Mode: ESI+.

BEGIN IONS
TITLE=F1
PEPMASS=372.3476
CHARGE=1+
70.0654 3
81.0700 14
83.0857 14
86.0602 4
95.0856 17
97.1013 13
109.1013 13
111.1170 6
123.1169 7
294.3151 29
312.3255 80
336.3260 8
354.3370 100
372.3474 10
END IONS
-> A weak lead: Cer 22:0;O2, C22H45NO3, [M+H]+. RT 12.4 min.
Peaks:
- m/z 372.3474 precursor
- m/z 354.3370 C22H44NO2+ (H2O lost)
- m/z 336.3260 C22H42NO+ (2 H2O lost)
- m/z 312.3255 C20H42NO+ (C2H4O2 lost)
- m/z 294.3151 C20H40N+ (C2H6O3 lost)
- m/z 123.1169 C9H15+
- m/z 111.1170 C8H15+
- m/z 109.1013 C8H13+
- m/z 97.1013 C7H13+
- m/z 95.0856 C7H11+
- m/z 86.0602 C4H8NO+
- m/z 83.0857 C6H11+
- m/z 81.0700 C6H9+

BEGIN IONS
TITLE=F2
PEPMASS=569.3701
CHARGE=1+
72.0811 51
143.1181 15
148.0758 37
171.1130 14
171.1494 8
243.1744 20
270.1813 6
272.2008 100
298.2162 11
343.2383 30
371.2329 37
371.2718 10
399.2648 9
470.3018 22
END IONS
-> Likely formula C32H48N4O5 ([M+H]+, ion C32H49N4O5+). RT 12.4 min.
Ranked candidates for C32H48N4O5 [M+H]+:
- CC(C)=CCCC(C)=CCc1cc(CC2NC(=O)C(C(C)C)NC(=O)C(C(C)C)NC(=O)C(C)NC2=O)ccc1O (in silico), p=0.15
- none of these, p=0.85
Peaks:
- m/z 470.3018 C27H40N3O4+ (C5H9NO lost)
- m/z 399.2648 C24H35N2O3+ (C8H14N2O2 lost)
- m/z 371.2329 C22H31N2O3+ (C10H18N2O2 lost)
- m/z 343.2383 C21H31N2O2+
- m/z 298.2162 C20H28NO+
- m/z 272.2008 C18H26NO+
- m/z 270.1813 C13H24N3O3+
- m/z 243.1744 C17H23O+
- m/z 171.1494 C9H19N2O+
- m/z 171.1130 C8H15N2O2+
- m/z 148.0758 C9H10NO+
- m/z 143.1181 C7H15N2O+
- m/z 72.0811 C4H10N+

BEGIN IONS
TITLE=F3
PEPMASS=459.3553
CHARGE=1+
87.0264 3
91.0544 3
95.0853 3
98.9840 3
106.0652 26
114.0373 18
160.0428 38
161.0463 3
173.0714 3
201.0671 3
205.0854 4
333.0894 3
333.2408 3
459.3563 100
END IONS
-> Fragments with one fitting formula: 106.0652 C7H8N+, 95.0853 C7H11+, 91.0544 C7H7+. No formula scored well. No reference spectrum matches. RT 12.6 min.

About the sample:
Species: Penicillium
Acquired on: Q Exactive
Run details: time: 1 month; extract: methanol-water (1:1); material: fungal Mycelia; method: Scherzo column, positive ESI, Q Exactive
Data set: Tomato Endophyte Positive Mode
Repository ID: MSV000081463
